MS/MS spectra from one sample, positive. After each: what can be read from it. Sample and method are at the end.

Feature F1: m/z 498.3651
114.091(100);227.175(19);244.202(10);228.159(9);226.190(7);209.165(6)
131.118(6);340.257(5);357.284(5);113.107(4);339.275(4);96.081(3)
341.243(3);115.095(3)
Small ions: 114.091 C6H12NO+. RT = 1.8 min

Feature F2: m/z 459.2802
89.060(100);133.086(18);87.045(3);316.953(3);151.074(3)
Small ions: 89.060 C4H9O2+. Often a marker: 89.060 (polyethylene glycol unit); isomers are possible. RT = 1.8 min

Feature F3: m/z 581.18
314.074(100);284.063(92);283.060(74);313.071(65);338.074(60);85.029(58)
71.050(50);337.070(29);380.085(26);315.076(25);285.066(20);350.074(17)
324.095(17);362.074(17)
Small ions: 85.029 C4H5O2+, 71.050 C4H7O+. RT = 1.9 min

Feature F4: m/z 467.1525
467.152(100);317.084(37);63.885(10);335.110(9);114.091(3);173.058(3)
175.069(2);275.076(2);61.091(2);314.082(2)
Small ions: 114.091 C6H12NO+. RT = 1.8 min

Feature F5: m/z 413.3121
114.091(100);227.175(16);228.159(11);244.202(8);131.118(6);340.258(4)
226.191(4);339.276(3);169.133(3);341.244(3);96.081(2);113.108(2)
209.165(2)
No annotation. RT = 1.8 min

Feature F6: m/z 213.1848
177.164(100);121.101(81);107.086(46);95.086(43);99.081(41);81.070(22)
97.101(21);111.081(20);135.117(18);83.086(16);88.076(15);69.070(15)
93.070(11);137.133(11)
Small ions: 137.133 C10H17+, 111.081 C7H11O+, 99.081 C6H11O+, 97.101 C7H13+, 95.086 C7H11+, 83.086 C6H11+, 81.070 C6H9+, 69.070 C5H9+. RT = 1.8 min

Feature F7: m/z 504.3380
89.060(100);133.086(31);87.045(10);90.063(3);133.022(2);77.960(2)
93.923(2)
Small ions: 89.060 C4H9O2+, 87.045 C4H7O2+. Often a marker: 89.060 (polyethylene glycol unit); isomers are possible. RT = 1.8 min

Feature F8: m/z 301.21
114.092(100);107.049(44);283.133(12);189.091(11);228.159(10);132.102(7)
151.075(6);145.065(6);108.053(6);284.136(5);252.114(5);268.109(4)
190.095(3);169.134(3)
No confident match or formula. RT = 1.9 min

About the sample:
Sample origin: Euphorbiaceae
Instrument: Q-Exactive Plus
Preparation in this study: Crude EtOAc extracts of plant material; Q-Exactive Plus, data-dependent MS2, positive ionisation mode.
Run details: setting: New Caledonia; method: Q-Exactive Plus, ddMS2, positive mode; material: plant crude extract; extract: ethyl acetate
Title: New Caledonian Euphorbiaceae part1
